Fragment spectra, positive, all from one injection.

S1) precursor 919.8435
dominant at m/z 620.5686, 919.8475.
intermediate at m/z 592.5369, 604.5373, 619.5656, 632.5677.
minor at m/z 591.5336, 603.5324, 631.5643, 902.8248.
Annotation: Ion formula C57H111N2O6+; adduct and structure open. This ion alone may not settle the call. Eluted at 10.8 min.
Peaks:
591.5336 = C38H71O4+
619.5656 = C40H75O4+
919.8475 = C57H111N2O6+ precursor

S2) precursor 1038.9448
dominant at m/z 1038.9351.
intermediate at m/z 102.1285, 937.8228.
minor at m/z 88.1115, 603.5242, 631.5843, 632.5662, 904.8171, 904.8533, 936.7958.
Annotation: Tentative composition C67H124NO6+. This scan alone may not settle the call. Eluted at 10.8 min.
Peaks:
603.5242 = C38H69NO4+•
631.5843 = C38H79O6+
937.8228 = C61H109O6+
1038.9351 = C67H124NO6+ precursor

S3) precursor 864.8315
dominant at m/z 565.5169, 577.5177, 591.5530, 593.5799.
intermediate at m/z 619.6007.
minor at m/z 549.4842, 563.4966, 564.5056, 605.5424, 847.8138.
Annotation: Ion formula C55H110NO5+; adduct and structure open. This scan alone may not settle the call. Eluted at 11.2 min.

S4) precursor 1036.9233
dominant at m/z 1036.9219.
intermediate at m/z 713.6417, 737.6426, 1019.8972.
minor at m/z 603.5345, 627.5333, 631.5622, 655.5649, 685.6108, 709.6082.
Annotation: Tentative composition C67H122NO6+. Eluted at 11.2 min.
Peaks:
603.5345 = C39H71O4+
627.5333 = C41H71O4+
631.5622 = C41H75O4+
655.5649 = C43H75O4+
685.6108 = C45H81O4+
709.6082 = C47H81O4+
713.6417 = C47H85O4+
737.6426 = C49H85O4+
1019.8972 = C67H119O6+
1036.9219 = C67H122NO6+ precursor

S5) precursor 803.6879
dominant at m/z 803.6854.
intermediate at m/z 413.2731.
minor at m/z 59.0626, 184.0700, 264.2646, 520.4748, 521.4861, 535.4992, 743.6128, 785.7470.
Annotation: Ion formula C49H91N2O6+; adduct and structure open. This ion alone may not settle the call. Eluted at 9.4 min.

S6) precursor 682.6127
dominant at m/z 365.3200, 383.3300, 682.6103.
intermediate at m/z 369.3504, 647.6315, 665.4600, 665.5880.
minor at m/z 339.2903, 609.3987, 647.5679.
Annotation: Likely the lipid CE 18:2;O (C45H76O3, [M+NH4]+). This scan alone may not settle the call. Eluted at 9.7 min.
Peaks:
339.2903 = C21H39O3+
365.3200 = C27H41+
369.3504 = C27H45+
383.3300 = C27H43O+
665.5880 = C45H77O3+
682.6103 = C45H80NO3+ precursor

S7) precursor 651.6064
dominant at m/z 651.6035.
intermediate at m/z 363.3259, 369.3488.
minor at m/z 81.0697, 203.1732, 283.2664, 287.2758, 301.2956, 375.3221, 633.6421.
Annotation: Ion formula C45H79O2+; adduct and structure open. This scan alone may not settle the call. Eluted at 10.9 min.

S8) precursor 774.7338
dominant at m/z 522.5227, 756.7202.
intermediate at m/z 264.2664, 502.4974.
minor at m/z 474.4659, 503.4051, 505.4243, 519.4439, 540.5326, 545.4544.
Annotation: Likely formula C50H95NO4 ([M+H]+, ion C50H96NO4+). Eluted at 9.4 min.
Peaks:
502.4974 = C34H64NO+
505.4243 = C32H57O4+
522.5227 = C34H68NO2+
540.5326 = C34H70NO3+
756.7202 = C50H94NO3+

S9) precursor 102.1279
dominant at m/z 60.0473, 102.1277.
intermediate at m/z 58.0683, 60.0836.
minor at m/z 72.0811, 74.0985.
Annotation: Tentative composition C6H16N+. Eluted at 11.5 min.

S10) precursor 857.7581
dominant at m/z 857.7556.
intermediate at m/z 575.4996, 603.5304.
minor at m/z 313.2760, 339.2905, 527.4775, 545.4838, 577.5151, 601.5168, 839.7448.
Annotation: Ion formula C55H101O6+; adduct and structure open. Class: Glycerolipids. Eluted at 10.4 min.
Peaks:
575.4996 = C37H67O4+
577.5151 = C37H69O4+
601.5168 = C39H69O4+
839.7448 = C55H99O5+
857.7556 = C55H101O6+ precursor

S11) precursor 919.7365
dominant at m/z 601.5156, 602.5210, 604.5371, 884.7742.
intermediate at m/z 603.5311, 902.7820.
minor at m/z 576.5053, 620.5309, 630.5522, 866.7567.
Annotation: Ion formula C57H100NaO7+; adduct and structure open. Class: Glycerolipids. This ion alone may not settle the call. Eluted at 9.3 min.

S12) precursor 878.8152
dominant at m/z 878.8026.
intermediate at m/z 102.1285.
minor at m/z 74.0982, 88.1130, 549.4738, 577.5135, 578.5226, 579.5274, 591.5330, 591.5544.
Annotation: Tentative composition C55H108NO6+. Eluted at 10.1 min.
Peaks:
591.5330 = C38H71O4+

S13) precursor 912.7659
dominant at m/z 912.7570.
intermediate at m/z 589.4806, 877.7291, 895.7325.
minor at m/z 575.5001, 591.4933, 601.5186, 613.4814, 615.4976, 627.5305.
Annotation: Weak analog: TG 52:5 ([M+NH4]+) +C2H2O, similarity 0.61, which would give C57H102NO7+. Losses from the precursor: H2O + NH3 to 877.7291. Eluted at 9.3 min.

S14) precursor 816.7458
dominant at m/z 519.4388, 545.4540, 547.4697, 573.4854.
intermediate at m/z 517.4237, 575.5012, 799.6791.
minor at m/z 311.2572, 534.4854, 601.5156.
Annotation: Tentative composition C52H98NO5+. Eluted at 9.6 min.
Peaks:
311.2572 = C19H35O3+
517.4237 = C33H57O4+
519.4388 = C33H59O4+
534.4854 = C34H64NO3+
545.4540 = C35H61O4+
547.4697 = C35H63O4+
573.4854 = C37H65O4+
575.5012 = C37H67O4+
601.5156 = C39H69O4+

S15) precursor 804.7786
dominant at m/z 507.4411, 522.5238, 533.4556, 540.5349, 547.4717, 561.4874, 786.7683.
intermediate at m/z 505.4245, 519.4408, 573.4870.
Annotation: Tentative composition C52H102NO4+. Eluted at 9.8 min.
Chance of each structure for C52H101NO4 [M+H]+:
CCCCCCCCC=CCCCCCCCC(=O)OCC(NC(=O)CCCCCCCCCCCCCCC)C(O)CCCCCCCCCCCCCCC (in silico), p=14%
none of these, p=86%
Peaks:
507.4411 = C32H59O4+
522.5238 = C34H68NO2+
540.5349 = C34H70NO3+
786.7683 = C52H100NO3+

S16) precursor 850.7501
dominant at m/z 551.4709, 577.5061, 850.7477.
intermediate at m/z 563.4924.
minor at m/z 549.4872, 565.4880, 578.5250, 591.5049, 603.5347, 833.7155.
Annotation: Tentative composition C52H100NO7+. Class: Glycerolipids. Eluted at 9.4 min.
Peaks:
549.4872 = C35H65O4+
563.4924 = C35H65NO4+•
603.5347 = C39H71O4+
850.7477 = C52H100NO7+ precursor

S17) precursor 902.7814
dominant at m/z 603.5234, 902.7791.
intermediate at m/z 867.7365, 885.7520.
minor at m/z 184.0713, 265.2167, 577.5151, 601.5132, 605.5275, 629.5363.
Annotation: Tentative composition C56H104NO7+. Eluted at 9.6 min.
Peaks:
265.2167 = C17H29O2+
577.5151 = C37H69O4+
603.5234 = C38H69NO4+•
629.5363 = C37H73O7+
885.7520 = C56H101O7+
902.7791 = C56H104NO7+ precursor

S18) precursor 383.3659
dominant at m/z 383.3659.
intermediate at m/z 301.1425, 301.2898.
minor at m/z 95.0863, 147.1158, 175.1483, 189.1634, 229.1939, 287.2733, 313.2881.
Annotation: Fragments with one fitting formula: 147.1158 C11H15+, 95.0863 C7H11+. Eluted at 11.4 min.

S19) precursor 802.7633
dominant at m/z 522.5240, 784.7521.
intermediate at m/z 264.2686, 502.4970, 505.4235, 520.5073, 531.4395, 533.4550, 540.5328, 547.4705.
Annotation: Likely formula C52H99NO4 ([M+H]+, ion C52H100NO4+). Eluted at 9.6 min.
Chance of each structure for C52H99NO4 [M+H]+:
CCCCCCCCC=CCCCCCCCC(=O)OCC(NC(=O)CCCCCCCCCCCCCCC)C(O)C=CCCCCCCCCCCCCC, p=37%
CCCCCCCCC=CCCCCCCCC(=O)NC(COC(=O)CCCCCCCCCCCCCCC)C(O)C=CCCCCCCCCCCCCC, p=6%
none of these, p=57%
Peaks:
264.2686 = C18H34N+
502.4970 = C34H64NO+
505.4235 = C32H57O4+
520.5073 = C34H66NO2+
522.5240 = C34H68NO2+
533.4550 = C34H61O4+
540.5328 = C34H70NO3+
547.4705 = C35H63O4+
784.7521 = C52H98NO3+

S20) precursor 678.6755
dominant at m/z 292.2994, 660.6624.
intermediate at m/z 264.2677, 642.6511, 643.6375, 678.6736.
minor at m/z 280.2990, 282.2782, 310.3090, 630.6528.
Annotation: A weak lead: Cer 44:1;O2, C44H87NO3, [M+H]+. Eluted at 9.3 min.
Peaks:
264.2677 = C18H34N+
292.2994 = C20H38N+
310.3090 = C20H40NO+
642.6511 = C44H84NO+
643.6375 = C44H83O2+
660.6624 = C44H86NO2+
678.6736 = C44H88NO3+ precursor

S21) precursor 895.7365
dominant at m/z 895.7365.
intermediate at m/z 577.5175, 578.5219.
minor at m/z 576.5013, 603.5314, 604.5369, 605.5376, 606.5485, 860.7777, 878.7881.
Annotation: Tentative composition C55H100NaO7+. Eluted at 9.6 min.

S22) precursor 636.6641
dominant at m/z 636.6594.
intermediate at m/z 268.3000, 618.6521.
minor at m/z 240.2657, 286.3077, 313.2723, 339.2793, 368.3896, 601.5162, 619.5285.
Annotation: Formula candidates: C42H86NO2+ 0.93. The first would be C42H85NO2 as [M+H]+. If C42H86NO2+: peaks explained: 618.6521 C42H84NO+, 368.3896 C24H50NO+, 268.3000 C18H38N+. Losses from the precursor: H2O to 618.6521. Eluted at 9.4 min.

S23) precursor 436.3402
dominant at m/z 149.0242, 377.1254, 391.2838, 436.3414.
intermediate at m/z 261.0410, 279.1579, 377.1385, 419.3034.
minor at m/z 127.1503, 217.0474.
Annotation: Tentative composition C26H46NO4+. This spectrum alone may not be enough to confirm it. Eluted at 11.4 min.

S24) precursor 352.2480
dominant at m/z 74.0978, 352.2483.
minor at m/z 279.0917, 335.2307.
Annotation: Ion formula C20H34NO4+; adduct and structure open. This scan alone may not settle the call. Eluted at 11.2 min.

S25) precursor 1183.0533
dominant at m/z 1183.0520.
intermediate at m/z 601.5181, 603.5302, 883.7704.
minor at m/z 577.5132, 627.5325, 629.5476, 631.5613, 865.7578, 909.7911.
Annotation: Likely formula C75H136O8 ([M+NH4]+, ion C75H140NO8+). Eluted at 11.4 min.

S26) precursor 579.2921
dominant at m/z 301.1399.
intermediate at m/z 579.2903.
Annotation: Tentative composition C32H44NaO8+. This scan alone may not settle the call. Eluted at 11.2 min.
Peaks:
301.1399 = C16H22NaO4+
579.2903 = C32H44NaO8+ precursor

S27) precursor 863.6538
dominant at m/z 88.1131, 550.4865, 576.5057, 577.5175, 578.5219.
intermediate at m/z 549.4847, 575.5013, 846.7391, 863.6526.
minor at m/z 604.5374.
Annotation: Tentative composition C53H92KO6+. This ion alone may not settle the call. Eluted at 9.9 min.

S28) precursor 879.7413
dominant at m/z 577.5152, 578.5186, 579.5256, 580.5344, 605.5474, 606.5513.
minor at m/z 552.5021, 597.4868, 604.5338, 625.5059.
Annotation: Tentative composition C55H100NaO6+. This ion alone may not settle the call. Eluted at 11.2 min.

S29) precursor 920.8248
dominant at m/z 603.5328, 885.7887, 920.8172.
intermediate at m/z 601.5181, 604.5371, 605.5433, 620.5322, 621.5356, 631.5629, 903.7974.
Annotation: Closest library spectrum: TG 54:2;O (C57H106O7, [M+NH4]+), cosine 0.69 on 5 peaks; too weak to name it. Losses from the precursor: NH3 to 903.7974, H2O + NH3 to 885.7887. Eluted at 9.7 min.

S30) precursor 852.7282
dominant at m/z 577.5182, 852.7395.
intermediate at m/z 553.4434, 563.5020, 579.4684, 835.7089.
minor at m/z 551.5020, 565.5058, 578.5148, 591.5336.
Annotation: Tentative composition C51H98NO8+. Eluted at 9.5 min.
Peaks:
551.5020 = C35H67O4+
553.4434 = C33H61O6+
563.5020 = C36H67O4+
577.5182 = C37H69O4+
591.5336 = C38H71O4+

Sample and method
Organism or sample type: Homo sapiens
Study design: Lipidomics of HuH-7_Lok liver cells with stable overexpression of NAFLD-associated genes (TM6SF2 wild type and E167K variant) or antisense knockdown, grown in delipidated serum medium and loaded with oleic acid. The design compares variant and wild-type overexpression with vector controls, and knockdown with scrambled controls.
Material: cells
Treatment: BSA-oleic acid
Medium: delipidated serum DMEM
Time: 24 hours
Genotype: mock
Method: positive mode QTOF
Strain: HuH-7_Lok
Dose: 200 uM
Title: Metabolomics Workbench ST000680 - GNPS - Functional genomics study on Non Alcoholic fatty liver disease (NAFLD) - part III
